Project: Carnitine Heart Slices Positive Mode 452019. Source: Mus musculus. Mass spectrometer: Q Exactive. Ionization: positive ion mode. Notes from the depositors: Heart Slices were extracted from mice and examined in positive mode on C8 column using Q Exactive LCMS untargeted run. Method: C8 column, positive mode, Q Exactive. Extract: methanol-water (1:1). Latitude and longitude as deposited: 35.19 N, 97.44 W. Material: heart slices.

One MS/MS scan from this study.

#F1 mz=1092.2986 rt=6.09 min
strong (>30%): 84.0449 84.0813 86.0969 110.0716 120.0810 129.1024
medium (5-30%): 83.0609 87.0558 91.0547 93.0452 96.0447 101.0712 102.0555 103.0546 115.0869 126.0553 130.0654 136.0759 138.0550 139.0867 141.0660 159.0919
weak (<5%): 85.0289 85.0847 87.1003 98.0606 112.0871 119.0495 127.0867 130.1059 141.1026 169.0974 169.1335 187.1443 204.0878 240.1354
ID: Low-mass fragments fit 159.0919 C10H11N2+, 141.0660 C6H9N2O2+, 130.0654 C9H8N+, 126.0553 C6H8NO2+, 120.0810 C8H10N+, 115.0869 C5H11N2O+, 110.0716 C5H8N3+, 103.0546 C8H7+, 102.0555 C4H8NO2+, 101.0712 C4H9N2O+, 96.0447 C5H6NO+, 93.0452 C5H5N2+, 91.0547 C7H7+, 87.0558 C3H7N2O+, 86.0969 C5H12N+, 84.0813 C5H10N+, 84.0449 C4H6NO+, 83.0609 C4H7N2+.
